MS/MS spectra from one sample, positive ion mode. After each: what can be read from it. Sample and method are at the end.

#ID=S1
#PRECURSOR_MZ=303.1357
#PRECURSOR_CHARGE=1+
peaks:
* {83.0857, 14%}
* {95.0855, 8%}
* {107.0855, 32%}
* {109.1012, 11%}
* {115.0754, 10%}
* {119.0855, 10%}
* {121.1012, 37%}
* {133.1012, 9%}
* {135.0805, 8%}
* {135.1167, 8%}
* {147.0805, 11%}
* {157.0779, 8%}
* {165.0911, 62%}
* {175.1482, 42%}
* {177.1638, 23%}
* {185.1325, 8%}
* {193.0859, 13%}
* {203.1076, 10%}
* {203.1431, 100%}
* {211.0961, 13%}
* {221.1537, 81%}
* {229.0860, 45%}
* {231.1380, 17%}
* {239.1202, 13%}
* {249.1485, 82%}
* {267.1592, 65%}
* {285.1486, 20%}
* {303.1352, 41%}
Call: Losses from the precursor: HCl to 267.1592, CH2O2 + H2O to 239.1202. Small ions: 165.0911 C10H13O2+, 135.1167 C10H15+, 135.0805 C9H11O+, 133.1012 C10H13+, 121.1012 C9H13+, 119.0855 C9H11+, 115.0754 C6H11O2+, 109.1012 C8H13+, 107.0855 C8H11+, 95.0855 C7H11+, 83.0857 C6H11+. Elutes at 9.3 min.

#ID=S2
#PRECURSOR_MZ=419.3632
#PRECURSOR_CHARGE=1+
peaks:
* {79.0544, 8%} C6H7+
* {81.0701, 42%} C6H9+
* {88.0759, 13%} C4H10NO+
* {93.0700, 9%} C7H9+
* {95.0855, 19%} C7H11+
* {105.0699, 8%} C8H9+
* {107.0856, 12%} C8H11+
* {109.0648, 11%} C7H9O+
* {109.1012, 11%} C8H13+
* {112.0757, 7%} C6H10NO+
* {114.0914, 41%} C6H12NO+
* {119.0856, 8%} C9H11+
* {121.1013, 11%} C9H13+
* {130.0863, 23%} C6H12NO2+
* {133.1011, 7%} C10H13+
* {135.0800, 6%} C9H11O+
* {137.1329, 6%} C10H17+
* {145.1012, 5%} C11H13+
* {147.0810, 5%} C10H11O+
* {147.1128, 100%} C6H15N2O2+
* {149.0233, 6%}
* {149.0964, 7%} C10H13O+
* {159.1158, 7%}
* {161.0956, 5%} C11H13O+
* {197.1647, 13%} C11H21N2O+
* {215.1756, 76%} C11H23N2O2+
* {351.3000, 7%} C21H39N2O2+ (C5H8 lost)
* {419.3614, 17%} precursor
Call: Ion C26H47N2O2+, likely [M+H]+ of C26H46N2O2; structure open. Confidence 0.85. Elutes at 9.3 min.

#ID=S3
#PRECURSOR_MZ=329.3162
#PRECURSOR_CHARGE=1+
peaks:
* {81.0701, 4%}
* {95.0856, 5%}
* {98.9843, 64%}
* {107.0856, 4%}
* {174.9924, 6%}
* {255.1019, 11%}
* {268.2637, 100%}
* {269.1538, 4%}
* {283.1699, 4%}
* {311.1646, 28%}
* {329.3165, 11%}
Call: [M+H]+ of C19H40N2O2; a weak lead is N,N-dimethyl-3-(tetradecanoylamino)propan-1-amine oxide, CCCCCCCCCCCCCC(=O)NCCC[N+](C)(C)[O-] or something close to it. Elutes at 9.3 min.

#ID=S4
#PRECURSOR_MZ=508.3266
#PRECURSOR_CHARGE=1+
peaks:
* {81.0703, 5%} C6H9+
* {86.0967, 4%} C5H12N+
* {95.0856, 7%} C7H11+
* {104.1071, 100%} C5H14NO+
* {107.0857, 5%} C8H11+
* {109.1012, 5%} C8H13+
* {119.0856, 5%} C9H11+
* {121.1013, 5%} C9H13+
* {132.1020, 20%} C6H14NO2+
* {184.0732, 5%}
* {508.3283, 69%} precursor
Call: Ion formula probably C28H46NO7+. This scan alone may not settle the call. Confidence 0.88. Elutes at 9.3 min.

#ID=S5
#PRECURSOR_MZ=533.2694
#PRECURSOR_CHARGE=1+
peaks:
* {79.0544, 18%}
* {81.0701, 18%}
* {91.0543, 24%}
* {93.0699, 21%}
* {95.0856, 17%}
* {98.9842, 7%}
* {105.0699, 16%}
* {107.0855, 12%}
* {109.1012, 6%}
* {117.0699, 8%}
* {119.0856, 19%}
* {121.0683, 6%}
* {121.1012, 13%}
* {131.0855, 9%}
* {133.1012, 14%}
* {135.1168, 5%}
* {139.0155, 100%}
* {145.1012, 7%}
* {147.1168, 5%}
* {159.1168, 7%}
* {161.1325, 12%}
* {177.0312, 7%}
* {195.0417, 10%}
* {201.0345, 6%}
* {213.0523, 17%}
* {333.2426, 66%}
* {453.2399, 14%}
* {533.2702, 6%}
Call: Small ions: 161.1325 C12H17+, 159.1168 C12H15+, 147.1168 C11H15+, 145.1012 C11H13+, 133.1012 C10H13+, 131.0855 C10H11+, 121.1012 C9H13+, 119.0856 C9H11+, 117.0699 C9H9+, 109.1012 C8H13+, 107.0855 C8H11+, 105.0699 C8H9+, 95.0856 C7H11+, 93.0699 C7H9+, 91.0543 C7H7+, 81.0701 C6H9+, 79.0544 C6H7+. Elutes at 9.3 min.

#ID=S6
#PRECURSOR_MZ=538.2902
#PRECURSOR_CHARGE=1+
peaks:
* {79.0545, 9%} C6H7+
* {81.0701, 13%} C6H9+
* {84.0811, 7%} C5H10N+
* {86.0966, 15%} C5H12N+
* {91.0543, 13%} C7H7+
* {93.0700, 13%} C7H9+
* {95.0856, 14%} C7H11+
* {104.1071, 100%} C5H14NO+
* {105.0700, 15%} C8H9+
* {107.0857, 13%} C8H11+
* {109.1012, 8%} C8H13+
* {119.0856, 14%} C9H11+
* {121.1012, 16%} C9H13+
* {131.0856, 14%} C10H11+
* {133.1013, 24%} C10H13+
* {135.0806, 7%} C9H11O+
* {135.1168, 10%} C10H15+
* {145.1013, 12%} C11H13+
* {146.9819, 16%} C2H5NaO4P+
* {147.1170, 23%} C11H15+
* {149.0962, 7%} C10H13O+
* {157.1015, 10%} C12H13+
* {171.1168, 10%} C13H15+
* {213.1641, 28%} C16H21+
* {231.1747, 21%} C16H23O+
* {267.1512, 8%}
* {479.2173, 53%} C23H37NaO7P+ (C3H9N lost)
* {538.2942, 14%} precursor
Call: Ion formula probably C26H46NNaO7P+. Confidence 0.65. Elutes at 9.4 min.

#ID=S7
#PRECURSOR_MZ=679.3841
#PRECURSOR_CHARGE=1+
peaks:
* {83.0857, 100%} C6H11+
* {85.0650, 12%} C5H9O+
* {93.0699, 4%} C7H9+
* {109.1013, 5%} C8H13+
* {111.0805, 61%} C7H11O+
* {129.0911, 23%} C7H13O2+
* {411.1802, 15%} C24H27O6+
* {679.3862, 38%} precursor
Call: Ion formula probably C40H55O9+. Confidence 0.75. Elutes at 9.4 min.

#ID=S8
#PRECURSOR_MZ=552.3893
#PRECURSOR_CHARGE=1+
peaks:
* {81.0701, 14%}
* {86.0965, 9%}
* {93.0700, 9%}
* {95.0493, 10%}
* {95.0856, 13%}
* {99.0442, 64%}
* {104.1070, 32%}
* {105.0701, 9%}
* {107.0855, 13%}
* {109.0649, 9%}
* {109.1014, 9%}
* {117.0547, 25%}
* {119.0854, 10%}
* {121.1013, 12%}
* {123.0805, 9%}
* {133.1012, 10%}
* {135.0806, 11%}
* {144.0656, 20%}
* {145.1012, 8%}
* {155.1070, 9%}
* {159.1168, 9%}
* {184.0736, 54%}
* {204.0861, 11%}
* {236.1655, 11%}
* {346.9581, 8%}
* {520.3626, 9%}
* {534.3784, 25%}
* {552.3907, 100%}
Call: Losses from the precursor: H2O to 534.3784, CH4O to 520.3626. Small ions: 159.1168 C12H15+, 155.1070 C9H15O2+, 145.1012 C11H13+, 144.0656 C6H10NO3+, 135.0806 C9H11O+, 133.1012 C10H13+, 123.0805 C8H11O+, 121.1013 C9H13+, 119.0854 C9H11+, 117.0547 C5H9O3+, 109.1014 C8H13+, 109.0649 C7H9O+, 107.0855 C8H11+, 105.0701 C8H9+, 104.1070 C5H14NO+, 99.0442 C5H7O2+, 95.0856 C7H11+, 95.0493 C6H7O+, 93.0700 C7H9+, 86.0965 C5H12N+, 81.0701 C6H9+. Elutes at 9.4 min.

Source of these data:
Source given for the study: Ocean Environmental Samples
Instrument: Q Exactive
Method: Q Exactive
Project: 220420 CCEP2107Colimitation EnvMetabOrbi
Keywords: Ocean
